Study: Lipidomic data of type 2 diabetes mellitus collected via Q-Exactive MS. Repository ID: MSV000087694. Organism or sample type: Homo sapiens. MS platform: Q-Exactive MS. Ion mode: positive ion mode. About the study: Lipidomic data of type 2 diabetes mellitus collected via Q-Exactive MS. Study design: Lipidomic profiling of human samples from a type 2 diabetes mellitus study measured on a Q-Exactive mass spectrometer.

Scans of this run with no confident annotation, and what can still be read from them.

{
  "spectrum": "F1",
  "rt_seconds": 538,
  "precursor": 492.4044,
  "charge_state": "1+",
  "peakList": {"57.071": [44, "C4H9+"], "59.061": 14, "71.086": [83, "C5H11+"], "85.102": [100, "C6H13+"], "93.070": [12, "C7H9+"], "99.117": [17, "C7H15+"], "141.163": [20, "C10H21+"], "149.023": [85, "C8H5O3+"], "163.148": [13, "C12H19+"], "195.036": 14, "205.158": [23, "C14H21O+"], "237.184": 15, "289.179": 10, "447.346": [11, "C28H47O4+ loss of C2H7N"]}
}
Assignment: Likely formula C30H50O4 ([M+NH4]+, ion C30H54NO4+).
Candidates for C30H50O4 [M+NH4]+, with the chance of each: Diundecyl phthalate, CCCCCCCCCCCOC(=O)c1ccccc1C(=O)OCCCCCCCCCCC: 0.10; something else: 0.90

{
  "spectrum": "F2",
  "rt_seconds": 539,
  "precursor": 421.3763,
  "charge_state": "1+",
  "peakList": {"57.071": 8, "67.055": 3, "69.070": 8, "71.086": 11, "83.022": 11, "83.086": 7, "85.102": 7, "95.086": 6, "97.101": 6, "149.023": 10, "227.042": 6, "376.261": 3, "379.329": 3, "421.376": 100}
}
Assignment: Low-mass fragments fit 97.101 C7H13+, 95.086 C7H11+, 85.102 C6H13+, 83.086 C6H11+, 71.086 C5H11+, 69.070 C5H9+, 67.055 C5H7+, 57.071 C4H9+. No formula scored well. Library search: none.

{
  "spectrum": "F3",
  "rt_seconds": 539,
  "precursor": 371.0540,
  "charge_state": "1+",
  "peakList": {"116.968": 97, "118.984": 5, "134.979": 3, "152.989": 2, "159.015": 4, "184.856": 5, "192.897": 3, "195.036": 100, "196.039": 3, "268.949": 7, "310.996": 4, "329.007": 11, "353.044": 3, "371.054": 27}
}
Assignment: Likely metal adduct ion.

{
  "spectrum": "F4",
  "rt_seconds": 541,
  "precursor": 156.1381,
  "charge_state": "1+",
  "peakList": {"58.066": [100, "C3H8N+ loss of C6H10O"], "59.061": 3, "65.089": 2, "73.077": 4, "74.061": [8, "C3H8NO+ loss of C6H10"], "81.070": 3, "83.086": 3, "92.021": 5, "96.081": 3, "97.076": 10, "98.097": [95, "C6H12N+ loss of C3H6O"], "99.080": 3, "114.952": 14, "156.138": [67, "C9H18NO+ precursor"]}
}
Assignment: Tentatively Triacetonamine, CC1(C)CC(=O)CC(C)(C)N1 (C9H17NO, [M+H]+).
Candidates for C9H17NO [M+H]+, with the chance of each: Triacetonamine, CC1(C)CC(=O)CC(C)(C)N1: 0.66; something else: 0.34

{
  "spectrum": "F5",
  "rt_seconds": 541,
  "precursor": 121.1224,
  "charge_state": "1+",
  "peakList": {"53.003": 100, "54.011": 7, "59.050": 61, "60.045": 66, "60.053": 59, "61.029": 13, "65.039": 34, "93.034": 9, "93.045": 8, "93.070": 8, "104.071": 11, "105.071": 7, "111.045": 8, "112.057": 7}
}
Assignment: No formula scored well. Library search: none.

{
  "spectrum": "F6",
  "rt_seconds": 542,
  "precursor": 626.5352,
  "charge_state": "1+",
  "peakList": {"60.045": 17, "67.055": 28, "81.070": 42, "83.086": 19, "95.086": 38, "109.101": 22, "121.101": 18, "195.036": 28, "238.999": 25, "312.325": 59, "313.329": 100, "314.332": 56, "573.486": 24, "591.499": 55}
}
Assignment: Likely formula C37H68O6 ([M+NH4]+, ion C37H72NO6+).

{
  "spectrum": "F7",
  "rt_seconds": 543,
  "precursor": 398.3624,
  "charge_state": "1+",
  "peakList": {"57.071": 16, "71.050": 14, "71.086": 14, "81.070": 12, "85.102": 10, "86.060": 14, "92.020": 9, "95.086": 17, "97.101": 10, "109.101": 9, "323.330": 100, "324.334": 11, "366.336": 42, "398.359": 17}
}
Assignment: Likely formula C24H47NO3 ([M+H]+, ion C24H48NO3+).

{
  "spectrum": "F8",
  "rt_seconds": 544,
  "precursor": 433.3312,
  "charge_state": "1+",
  "peakList": {"57.071": [47, "C4H9+"], "71.086": [99, "C5H11+"], "81.070": 3, "85.102": [90, "C6H13+"], "89.060": 26, "92.019": 4, "92.024": 5, "99.117": 3, "133.085": 6, "149.023": [100, "C8H5O3+"], "167.034": 3, "217.018": 4, "239.000": 9, "415.254": 5}
}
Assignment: Likely formula C27H44O4 ([M+H]+, ion C27H45O4+). Likely class: Benzene and substituted derivatives.
Candidates for C27H44O4 [M+H]+, with the chance of each: CC(C)CCCCCCCOC(=O)c1ccccc1C(=O)OCCCCCCC(C)C: 0.14; 2-O-decyl 1-O-nonyl benzene-1,2-dicarboxylate, CCCCCCCCCCOC(=O)c1ccccc1C(=O)OCCCCCCCCC: 0.09; something else: 0.77

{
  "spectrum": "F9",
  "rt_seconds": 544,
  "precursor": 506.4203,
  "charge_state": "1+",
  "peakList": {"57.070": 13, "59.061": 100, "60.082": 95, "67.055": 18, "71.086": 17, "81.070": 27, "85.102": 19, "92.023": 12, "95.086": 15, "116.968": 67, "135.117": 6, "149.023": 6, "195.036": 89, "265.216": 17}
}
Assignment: Ion formula probably C31H56NO4+. This spectrum alone may not be enough to confirm it. Some main peaks are unassigned, so the spectrum may be mixed.

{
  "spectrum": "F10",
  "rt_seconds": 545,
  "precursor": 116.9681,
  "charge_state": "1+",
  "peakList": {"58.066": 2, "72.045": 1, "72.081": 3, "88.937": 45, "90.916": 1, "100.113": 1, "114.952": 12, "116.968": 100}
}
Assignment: Likely inorganic or metal-containing ion.

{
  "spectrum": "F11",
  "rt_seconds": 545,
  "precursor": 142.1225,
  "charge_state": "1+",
  "peakList": {"57.071": 2, "58.066": [34, "C3H8N+ loss of C5H8O"], "60.045": [6, "C2H6NO+ loss of C6H10"], "71.061": 7, "72.045": [5, "C3H6NO+ loss of C5H10"], "83.050": 2, "83.086": [8, "C6H11+ loss of C2H5NO"], "84.081": [100, "C5H10N+ loss of C3H6O"], "85.084": 2, "92.022": 2, "99.081": 2, "100.112": [8, "C6H14N+ loss of C2H2O"], "102.092": 2, "142.123": [62, "C8H16NO+ precursor"]}
}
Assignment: Likely formula C8H15NO ([M+H]+, ion C8H16NO+).

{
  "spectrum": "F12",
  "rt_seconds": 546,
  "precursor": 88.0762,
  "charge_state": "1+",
  "peakList": {"58.066": 1, "70.066": [34, "C4H8N+ loss of H2O"], "71.050": 1, "71.069": 1, "72.045": [13, "C3H6NO+ loss of CH4"], "72.081": 2, "72.999": 2, "88.076": [100, "C4H10NO+ precursor"]}
}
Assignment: Likely formula C4H9NO ([M+H]+, ion C4H10NO+).

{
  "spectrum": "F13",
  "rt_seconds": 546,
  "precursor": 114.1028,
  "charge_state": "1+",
  "peakList": {"55.019": 11, "55.055": [5, "C4H7+ loss of CH5N3"], "56.050": [5, "C3H6N+ loss of C2H6N2"], "58.066": [7, "C3H8N+ loss of C2H4N2"], "70.066": [6, "C4H8N+ loss of CH4N2"], "71.061": [100, "C3H7N2+ loss of C2H5N"], "72.045": 10, "72.081": [24, "C4H10N+ loss of CH2N2"], "73.029": 4, "79.055": 4, "88.937": 13, "92.020": 4, "96.081": 31, "114.103": [54, "C5H12N3+ precursor"]}
}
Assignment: Likely formula C5H11N3 ([M+H]+, ion C5H12N3+).

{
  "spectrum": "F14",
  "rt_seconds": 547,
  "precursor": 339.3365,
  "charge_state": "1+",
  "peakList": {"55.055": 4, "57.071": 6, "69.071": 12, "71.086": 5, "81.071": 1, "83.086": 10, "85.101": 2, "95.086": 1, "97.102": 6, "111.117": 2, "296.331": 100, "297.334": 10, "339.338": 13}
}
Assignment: The ion is C21H43N2O+.

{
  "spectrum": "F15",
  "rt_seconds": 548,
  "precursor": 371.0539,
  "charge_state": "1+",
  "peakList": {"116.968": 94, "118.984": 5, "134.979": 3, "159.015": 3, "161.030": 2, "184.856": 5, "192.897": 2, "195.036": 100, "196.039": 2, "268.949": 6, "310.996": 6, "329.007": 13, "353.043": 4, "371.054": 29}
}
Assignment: Likely metal adduct ion.
